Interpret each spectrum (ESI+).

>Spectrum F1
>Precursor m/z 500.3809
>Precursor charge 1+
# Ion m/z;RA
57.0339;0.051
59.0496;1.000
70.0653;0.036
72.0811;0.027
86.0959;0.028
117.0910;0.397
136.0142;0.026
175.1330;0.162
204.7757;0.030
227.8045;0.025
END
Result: Fragment formulas: 117.0910 C6H13O2+, 59.0496 C3H7O+. [M+NH4]+ of C24H50O9, probably PPG (8), CC(O)COC(C)COC(C)COC(C)COC(C)COC(C)COC(C)COC(C)CO. Confidence 0.71. RT = 5.8 min.
Ranked candidates for C24H50O9 [M+NH4]+: PPG (8), CC(O)COC(C)COC(C)COC(C)COC(C)COC(C)COC(C)COC(C)CO: 71% | CC(O)COC(C)COC(C)COC(C)COCC(C)OCC(C)OCC(C)OCC(C)O: 6% | not listed: 23%

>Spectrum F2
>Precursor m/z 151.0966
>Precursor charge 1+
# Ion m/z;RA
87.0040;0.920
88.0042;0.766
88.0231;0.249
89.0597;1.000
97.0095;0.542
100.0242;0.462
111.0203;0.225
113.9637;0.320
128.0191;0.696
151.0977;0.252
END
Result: [M+H]+ of C6H14O4; a weak lead is Triethylene glycol, OCCOCCOCCO or something close to it. Much of the strong signal is not assigned to this ion. RT = 5.8 min

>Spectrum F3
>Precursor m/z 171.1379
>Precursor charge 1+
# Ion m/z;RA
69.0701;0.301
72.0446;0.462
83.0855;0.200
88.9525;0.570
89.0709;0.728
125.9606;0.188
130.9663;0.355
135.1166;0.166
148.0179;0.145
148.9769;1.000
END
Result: Mass differences fit 2 H2O to 135.1166. Ion formula C10H19O2+; adduct and structure open. Much of the strong signal is not assigned to this ion. RT = 6.1 min

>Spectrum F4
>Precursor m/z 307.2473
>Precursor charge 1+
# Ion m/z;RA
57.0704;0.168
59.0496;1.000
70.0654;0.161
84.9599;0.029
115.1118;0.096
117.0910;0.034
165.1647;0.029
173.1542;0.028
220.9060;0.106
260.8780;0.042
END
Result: Small ions: 70.0654 C4H8N+, 59.0496 C3H7O+, 57.0704 C4H9+. RT = 6.2 min

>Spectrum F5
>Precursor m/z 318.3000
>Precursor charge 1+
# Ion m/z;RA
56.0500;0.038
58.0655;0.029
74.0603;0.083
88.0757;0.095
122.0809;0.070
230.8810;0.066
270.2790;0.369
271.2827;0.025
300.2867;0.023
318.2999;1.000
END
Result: [M+H]+ of C18H39NO3; a weak lead is N,N-bis(2-hydroxyethyl)tetradecan-1-amine oxide, CCCCCCCCCCCCCC[N+]([O-])(CCO)CCO or something close to it. Confidence 0.69. RT = 6.3 min.
Ranked candidates for C18H39NO3 [M+H]+: N,N-bis(2-hydroxyethyl)tetradecan-1-amine oxide, CCCCCCCCCCCCCC[N+]([O-])(CCO)CCO: 69% | not listed: 31%

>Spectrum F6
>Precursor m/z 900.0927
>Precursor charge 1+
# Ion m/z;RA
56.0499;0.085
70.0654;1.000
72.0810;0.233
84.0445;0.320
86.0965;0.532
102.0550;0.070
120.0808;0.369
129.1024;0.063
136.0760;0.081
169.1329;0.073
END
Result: Small ions: 120.0808 C8H10N+, 86.0965 C5H12N+, 70.0654 C4H8N+. RT = 6.5 min

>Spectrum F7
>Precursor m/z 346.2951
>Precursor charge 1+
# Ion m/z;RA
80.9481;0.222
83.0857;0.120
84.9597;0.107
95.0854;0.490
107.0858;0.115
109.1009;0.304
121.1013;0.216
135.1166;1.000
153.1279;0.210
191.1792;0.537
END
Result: Likely formula C19H36O4 ([M+NH4]+, ion C19H40NO4+). Confidence 0.72. RT = 6.5 min

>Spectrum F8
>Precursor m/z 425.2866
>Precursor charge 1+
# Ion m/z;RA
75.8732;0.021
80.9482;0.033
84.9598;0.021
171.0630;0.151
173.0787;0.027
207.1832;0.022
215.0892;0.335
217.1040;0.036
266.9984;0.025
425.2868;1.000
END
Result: Main product ions: 215.0892 C8H16NaO5+, 171.0630 C6H12NaO4+. Likely formula C22H42O6 ([M+Na]+, ion C22H42NaO6+). Confidence 0.72. RT = 6.6 min

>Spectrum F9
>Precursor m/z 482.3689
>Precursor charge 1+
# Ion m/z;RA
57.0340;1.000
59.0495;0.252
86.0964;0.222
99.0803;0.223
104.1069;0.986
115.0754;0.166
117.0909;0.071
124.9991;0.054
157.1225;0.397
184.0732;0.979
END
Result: Small ions: 157.1225 C9H17O2+, 104.1069 C5H14NO+, 57.0340 C3H5O+. RT = 6.7 min

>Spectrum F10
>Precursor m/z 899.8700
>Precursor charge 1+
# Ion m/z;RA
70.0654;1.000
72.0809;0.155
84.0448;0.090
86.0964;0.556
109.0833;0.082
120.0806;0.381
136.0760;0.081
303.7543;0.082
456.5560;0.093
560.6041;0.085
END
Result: Small ions: 120.0806 C8H10N+, 86.0964 C5H12N+, 70.0654 C4H8N+. RT = 6.7 min

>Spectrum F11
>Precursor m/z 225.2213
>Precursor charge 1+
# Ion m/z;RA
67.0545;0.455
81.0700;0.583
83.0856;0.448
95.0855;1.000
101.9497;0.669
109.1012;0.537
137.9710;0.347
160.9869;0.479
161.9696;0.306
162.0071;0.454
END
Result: Likely formula C15H28O ([M+H]+, ion C15H29O+). Much of the strong signal is not assigned to this ion. RT = 6.9 min

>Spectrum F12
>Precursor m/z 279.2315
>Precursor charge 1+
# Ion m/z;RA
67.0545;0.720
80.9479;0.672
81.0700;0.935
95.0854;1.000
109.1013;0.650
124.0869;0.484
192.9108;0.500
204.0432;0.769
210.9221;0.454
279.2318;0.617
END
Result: Main product ions: 95.0854 C7H11+, 81.0700 C6H9+, 67.0545 C5H7+. Tentative composition C18H31O2+. Confidence 0.86. RT = 7.1 min

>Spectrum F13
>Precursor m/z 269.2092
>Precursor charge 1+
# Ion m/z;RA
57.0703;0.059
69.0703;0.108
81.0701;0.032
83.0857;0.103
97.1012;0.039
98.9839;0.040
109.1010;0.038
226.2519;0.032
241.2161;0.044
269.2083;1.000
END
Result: Small ions: 97.1012 C7H13+, 69.0703 C5H9+, 57.0703 C4H9+. RT = 7.2 min

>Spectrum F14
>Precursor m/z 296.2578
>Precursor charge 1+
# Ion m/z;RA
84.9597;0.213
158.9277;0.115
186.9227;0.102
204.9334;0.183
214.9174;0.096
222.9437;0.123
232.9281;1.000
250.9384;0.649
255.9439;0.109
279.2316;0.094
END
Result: No annotation. RT = 7.2 min

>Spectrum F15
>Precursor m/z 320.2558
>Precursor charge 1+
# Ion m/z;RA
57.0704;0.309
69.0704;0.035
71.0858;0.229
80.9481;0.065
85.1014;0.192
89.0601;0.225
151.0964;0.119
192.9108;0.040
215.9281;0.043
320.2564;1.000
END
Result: Tentative composition C18H35NNaO2+. Confidence 0.51. RT = 7.6 min

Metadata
Source given for the study: food fermentation metagenome
Instrument: Q Exactive
Preparation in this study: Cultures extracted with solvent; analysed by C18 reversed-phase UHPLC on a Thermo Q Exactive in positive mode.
Method: C18 RP-UHPLC positive, Q Exactive
Data set: cheese cultures - Jan 2018
